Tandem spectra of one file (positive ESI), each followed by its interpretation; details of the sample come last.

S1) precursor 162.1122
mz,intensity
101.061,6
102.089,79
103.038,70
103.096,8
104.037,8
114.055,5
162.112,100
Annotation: Composition C7H16NO3+; not identified further. This scan alone may not settle the call. It comes off at 0.3 min.

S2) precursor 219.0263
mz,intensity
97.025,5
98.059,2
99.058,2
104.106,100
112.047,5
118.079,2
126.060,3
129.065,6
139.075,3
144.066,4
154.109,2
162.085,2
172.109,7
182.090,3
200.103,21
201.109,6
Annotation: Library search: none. No formula scored well. It comes off at 0.3 min.

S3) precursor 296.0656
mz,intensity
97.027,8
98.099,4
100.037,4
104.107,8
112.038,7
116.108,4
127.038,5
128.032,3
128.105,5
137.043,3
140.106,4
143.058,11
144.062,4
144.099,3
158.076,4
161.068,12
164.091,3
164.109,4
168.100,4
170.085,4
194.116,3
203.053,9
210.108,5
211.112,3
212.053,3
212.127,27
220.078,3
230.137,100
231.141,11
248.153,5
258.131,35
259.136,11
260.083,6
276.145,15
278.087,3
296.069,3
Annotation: Ion formula probably C8H20KNO6P+. This scan alone may not settle the call. Much of the strong signal is not assigned to this ion. It comes off at 0.3 min.

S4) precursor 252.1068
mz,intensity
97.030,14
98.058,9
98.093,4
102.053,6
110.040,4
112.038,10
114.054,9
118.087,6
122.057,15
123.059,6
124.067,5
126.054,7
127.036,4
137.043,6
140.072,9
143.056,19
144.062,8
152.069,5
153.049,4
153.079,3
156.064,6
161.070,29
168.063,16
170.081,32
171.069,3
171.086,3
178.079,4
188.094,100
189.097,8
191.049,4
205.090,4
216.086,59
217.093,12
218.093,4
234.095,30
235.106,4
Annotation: Ion formula probably C10H14N5O3+. This scan alone may not settle the call. It comes off at 0.3 min.
Fragment ions: 188.094 C9H10N5+ (loss of CH2O2 + H2O) | 170.081 C8H12NO3+ (loss of C2H2N4) | 168.063 C6H8N4O2+• | 161.070 C9H9N2O+ (loss of CH5N3O2) | 143.056 C4H7N4O2+ (loss of C6H7NO) | 126.054 C6H8NO2+ (loss of C4H6N4O) | 114.054 C5H8NO2+ (loss of C5H6N4O)

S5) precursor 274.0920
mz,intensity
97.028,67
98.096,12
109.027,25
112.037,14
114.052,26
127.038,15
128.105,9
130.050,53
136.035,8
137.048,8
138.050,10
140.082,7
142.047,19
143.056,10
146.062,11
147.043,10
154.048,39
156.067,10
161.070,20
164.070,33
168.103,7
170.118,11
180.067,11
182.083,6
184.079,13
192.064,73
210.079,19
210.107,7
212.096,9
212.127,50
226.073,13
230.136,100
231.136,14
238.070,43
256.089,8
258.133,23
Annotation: Composition C11H16NO7+; not identified further. This scan alone may not settle the call. It comes off at 0.4 min.

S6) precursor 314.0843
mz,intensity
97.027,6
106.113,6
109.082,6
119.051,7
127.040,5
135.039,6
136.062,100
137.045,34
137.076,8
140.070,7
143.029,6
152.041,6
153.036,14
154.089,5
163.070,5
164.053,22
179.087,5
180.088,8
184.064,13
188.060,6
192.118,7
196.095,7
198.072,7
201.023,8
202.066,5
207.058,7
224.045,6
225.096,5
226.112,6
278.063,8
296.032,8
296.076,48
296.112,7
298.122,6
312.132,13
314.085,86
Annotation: [M+Na]+ of C12H13N5O4; best candidate, uncertain: Toyocamycin, N#Cc1cn(C2OC(CO)C(O)C2O)c2ncnc(N)c12. This scan alone may not settle the call. It comes off at 0.4 min.
Chance of each structure for C12H13N5O4 [M+Na]+: 0.53 Toyocamycin, N#Cc1cn(C2OC(CO)C(O)C2O)c2ncnc(N)c12 | 0.04 1,N(6)-ethenoadenosine, OCC1OC(n2cnc3c2ncn2ccnc32)C(O)C1O | 0.43 none of these
Fragment ions: 314.085 C12H13N5NaO4+ precursor | 296.076 C12H11N5NaO3+ (loss of H2O) | 184.064 C11H8N2O+• | 180.088 C7H10N5O+ (loss of C5H3NaO3) | 140.070 C7H10NO2+ (loss of C5H3N4NaO2) | 137.045 C5H5N4O+ (loss of C7H8NNaO3) | 136.062 C5H6N5+ (loss of C7H7NaO4) | 135.039 C3H7N2O4+ (loss of C9H6N3Na)

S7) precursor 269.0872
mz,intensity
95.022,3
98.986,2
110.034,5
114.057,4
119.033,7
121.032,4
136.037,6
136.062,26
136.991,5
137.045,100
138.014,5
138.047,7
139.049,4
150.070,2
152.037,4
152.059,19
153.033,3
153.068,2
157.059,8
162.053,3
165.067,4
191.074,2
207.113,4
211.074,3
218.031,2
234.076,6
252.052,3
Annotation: [M+H]+ of C10H12N4O5; best candidate, uncertain: Inosine, O=c1nc[nH]c2c1ncn2C1OC(CO)C(O)C1O. It comes off at 0.4 min.
Chance of each structure for C10H12N4O5 [M+H]+: 0.69 Inosine, O=c1nc[nH]c2c1ncn2C1OC(CO)C(O)C1O | 0.11 Allopurinol riboside, OCC1OC(n2ncc3c(O)ncnc32)C(O)C1O | 0.20 none of these
Fragment ions: 157.059 C6H9N2O3+ (loss of C4H4N2O2) | 136.062 C7H8N2O+• | 119.033 C4H7O4+ (loss of C6H6N4O) | 110.034 C4H4N3O+ (loss of C6H9NO4)

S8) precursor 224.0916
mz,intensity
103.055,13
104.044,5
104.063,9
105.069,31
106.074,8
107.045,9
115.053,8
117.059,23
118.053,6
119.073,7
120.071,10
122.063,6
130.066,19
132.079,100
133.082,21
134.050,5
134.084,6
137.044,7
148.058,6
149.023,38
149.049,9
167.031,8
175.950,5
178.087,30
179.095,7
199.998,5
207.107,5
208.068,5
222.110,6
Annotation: [M+H]+ of C11H13NO4; best candidate, uncertain: 2-(carboxymethylamino)-3-phenylpropanoic acid, O=C(O)CNC(Cc1ccccc1)C(=O)O. Likely class: Carboxylic acids and derivatives. It comes off at 0.5 min.
Chance of each structure for C11H13NO4 [M+H]+: 0.57 2-(carboxymethylamino)-3-phenylpropanoic acid, O=C(O)CNC(Cc1ccccc1)C(=O)O | 0.43 none of these
Fragment ions: 178.087 C10H12NO2+ (loss of CH2O2) | 149.023 C8H5O3+ (loss of C3H9NO) | 132.079 C9H10N+ (loss of C2H4O4) | 130.066 C9H8N+ (loss of C2H6O4) | 115.053 C9H7+ (loss of C2H7NO4) | 105.069 C8H9+ (loss of C3H5NO4) | 103.055 C8H7+ (loss of C3H7NO4)

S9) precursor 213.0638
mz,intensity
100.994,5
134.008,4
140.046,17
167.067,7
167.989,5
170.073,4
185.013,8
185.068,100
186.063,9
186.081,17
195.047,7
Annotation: Composition C12H9N2O2+; not identified further. This scan alone may not settle the call. It comes off at 2.6 min.

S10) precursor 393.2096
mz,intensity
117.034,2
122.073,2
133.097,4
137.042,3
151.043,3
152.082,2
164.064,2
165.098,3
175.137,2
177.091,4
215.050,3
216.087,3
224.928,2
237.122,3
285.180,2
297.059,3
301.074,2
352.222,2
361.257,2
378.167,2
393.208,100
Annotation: Ion formula probably C16H34NaO9+. This ion alone may not settle the call. It comes off at 2.8 min.

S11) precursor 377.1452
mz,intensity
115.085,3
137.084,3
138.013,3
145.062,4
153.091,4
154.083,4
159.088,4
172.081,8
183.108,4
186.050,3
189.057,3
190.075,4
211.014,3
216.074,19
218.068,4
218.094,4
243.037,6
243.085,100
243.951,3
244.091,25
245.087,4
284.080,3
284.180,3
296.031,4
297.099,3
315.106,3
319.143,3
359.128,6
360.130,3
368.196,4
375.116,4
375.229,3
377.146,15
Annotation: [M+H]+ of C17H20N4O6; best candidate, uncertain: Riboflavin, Cc1cc2nc3c(=O)[nH]c(=O)nc-3n(CC(O)C(O)C(O)CO)c2cc1C. Likely class: Pteridines and derivatives. It comes off at 2.8 min.
Chance of each structure for C17H20N4O6 [M+H]+: 0.58 Riboflavin, Cc1cc2nc3c(=O)[nH]c(=O)nc-3n(CC(O)C(O)C(O)CO)c2cc1C | 0.05 Cc1ccc2c(nc3c(=O)[nH]c(=O)nc-3n2CC(O)C(O)C(O)CO)c1C | 0.04 Cc1cc2nc3c(=O)n(O)c(=O)nc-3n(CC(O)C(O)CCO)c2cc1C (in silico) | 0.33 none of these
Fragment ions: 377.146 C17H21N4O6+ precursor | 243.085 C11H15O6+ (loss of C6H6N4) | 243.037 C7H7N4O6+ (loss of C10H14) | 216.074 C8H12N2O5+• | 153.091 C9H13O2+

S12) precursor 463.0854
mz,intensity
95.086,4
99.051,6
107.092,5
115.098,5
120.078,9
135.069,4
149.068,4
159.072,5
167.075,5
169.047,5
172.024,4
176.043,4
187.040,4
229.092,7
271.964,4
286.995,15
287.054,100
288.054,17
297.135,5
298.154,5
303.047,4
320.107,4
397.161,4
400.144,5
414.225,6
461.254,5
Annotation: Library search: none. Candidate ion formulas, none certain: C18H24KN4O4S2+, score 0.71. The first would be C18H24N4O4S2 as [M+K]+. Under C18H24KN4O4S2+: assigned ions: 298.154 C17H20N3O2+, 286.995 C13H12KOS2+, 229.092 C8H13N4O4+, 187.040 C11H7O3+, 176.043 C3H11KN3O3+, 172.024 C7H10NS2+, 169.047 C4H13N2OS2+, 167.075 C6H15O3S+, 115.098 C4H11N4+. It comes off at 3.3 min.

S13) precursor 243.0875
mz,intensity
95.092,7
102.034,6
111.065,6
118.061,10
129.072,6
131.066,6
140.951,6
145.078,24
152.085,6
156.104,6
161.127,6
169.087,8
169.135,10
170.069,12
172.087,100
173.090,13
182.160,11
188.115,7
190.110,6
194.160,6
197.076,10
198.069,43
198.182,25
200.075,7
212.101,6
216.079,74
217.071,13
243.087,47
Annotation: [M+H]+ of C12H10N4O2; best candidate, uncertain: lumichrome, Cc1cc2nc3[nH]c(=O)[nH]c(=O)c3nc2cc1C. Much of the strong signal is not assigned to this ion. It comes off at 3.4 min.

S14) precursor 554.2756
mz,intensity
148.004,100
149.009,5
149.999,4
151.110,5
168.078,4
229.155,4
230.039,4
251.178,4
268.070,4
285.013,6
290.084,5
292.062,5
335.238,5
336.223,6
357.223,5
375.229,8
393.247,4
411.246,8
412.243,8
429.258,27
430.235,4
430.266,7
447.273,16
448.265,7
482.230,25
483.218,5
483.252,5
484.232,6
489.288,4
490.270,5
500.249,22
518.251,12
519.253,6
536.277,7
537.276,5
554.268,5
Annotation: Likely formula C26H45NO8S ([M+Na]+, ion C26H45NNaO8S+). Likely class: Steroids and steroid derivatives. It comes off at 3.6 min.
Chance of each structure for C26H45NO8S [M+Na]+: 0.05 CC(CCC(=O)NCCS(=O)(=O)O)C1CCC2C3C(O)C(O)C4CC(O)CCC4(C)C3CC(O)C12C (in silico) | 0.04 CC(CCC(=O)NCCS(=O)(=O)O)C1CCC2C3C(O)CC4C(O)C(O)CCC4(C)C3CC(O)C12C | 0.03 CC(CCC(=O)NCCS(=O)(=O)O)C1C(O)CC2C3C(O)CC4CC(O)CCC4(C)C3CC(O)C21C (in silico) | 0.88 none of these
Fragment ions: 489.288 C25H45O7S+ (loss of CNNaO) | 484.232 C22H39NNaO7S+ (loss of C4H6O) | 448.265 C23H39NNaO6+ (loss of C3H6O2S) | 429.258 C24H38NaO5+ (loss of C2H7NO3S) | 229.155 C14H22NaO+ | 151.110 C8H16NaO+

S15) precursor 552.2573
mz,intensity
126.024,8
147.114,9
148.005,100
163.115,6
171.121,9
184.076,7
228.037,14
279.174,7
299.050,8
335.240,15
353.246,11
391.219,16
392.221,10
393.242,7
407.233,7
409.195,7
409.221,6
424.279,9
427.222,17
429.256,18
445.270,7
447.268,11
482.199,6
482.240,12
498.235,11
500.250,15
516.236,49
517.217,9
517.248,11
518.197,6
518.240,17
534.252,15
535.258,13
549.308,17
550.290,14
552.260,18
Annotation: Ion formula probably C26H43NNaO8S+. Likely class: Steroids and steroid derivatives. It comes off at 3.9 min.
Chance of each structure for C26H43NO8S [M+Na]+: 0.06 CC(CCC(=O)NCCS(=O)(=O)O)C1CCC2C3CCC4CC(O)CCC4(C(=O)O)C3CC(O)C12C (in silico) | 0.04 CC(CCC(=O)NCCS(=O)(=O)O)C1CCC2C3CCC4CC(O)CCC4(C)C3CC(O)C12C(=O)O (in silico) | 0.03 CC(C=CC(=O)NCCS(=O)(=O)O)C1CCC2C3C(O)C(O)C4CC(O)CCC4(C)C3CC(O)C12C | 0.87 none of these
Fragment ions: 552.260 C26H43NNaO8S+ precursor | 535.258 C26H42NNaO7S+• | 534.252 C26H41NNaO7S+ (loss of H2O) | 447.268 C24H40NaO6+ (loss of C2H3NO2S) | 429.256 C22H39NO5S+• | 393.242 C21H38NaO3S+ (loss of C5H5NO5) | 335.240 C21H35OS+ | 163.115 C8H19OS+ | 148.005 C4H6NO3S+

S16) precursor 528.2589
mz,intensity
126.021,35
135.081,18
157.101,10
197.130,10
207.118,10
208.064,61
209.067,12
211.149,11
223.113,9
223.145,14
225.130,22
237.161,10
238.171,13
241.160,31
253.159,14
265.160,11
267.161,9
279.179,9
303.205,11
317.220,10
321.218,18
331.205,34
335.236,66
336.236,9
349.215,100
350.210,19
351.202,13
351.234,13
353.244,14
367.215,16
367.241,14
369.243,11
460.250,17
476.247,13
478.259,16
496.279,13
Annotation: Ion formula probably C26H42NO8S+. Likely class: Steroids and steroid derivatives. It comes off at 4.0 min.
Fragment ions: 367.215 C17H35O6S+ (loss of C9H7NO2) | 351.202 C16H31O8+ (loss of C10H11NS) | 350.210 C23H28NO2+ (loss of C3H14O6S) | 349.215 C24H29O2+ (loss of C2H13NO6S) | 335.236 C24H31O+ (loss of C2H11NO7S) | 331.205 C24H27O+ (loss of C2H15NO7S) | 267.161 C12H27O4S+ | 265.160 C16H25OS+ | 253.159 C18H21O+ | 241.160 C17H21O+ | 238.171 C18H22+• | 225.130 C13H21OS+ | 223.113 C16H15O+ | 211.149 C16H19+ | 208.064 C7H14NO4S+ | 207.118 C16H15+ | 157.101 C12H13+ | 135.081 C9H11O+ | 126.021 C2H8NO3S+

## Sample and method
Source given for the study: animalia
Instrument: maXis
Preparation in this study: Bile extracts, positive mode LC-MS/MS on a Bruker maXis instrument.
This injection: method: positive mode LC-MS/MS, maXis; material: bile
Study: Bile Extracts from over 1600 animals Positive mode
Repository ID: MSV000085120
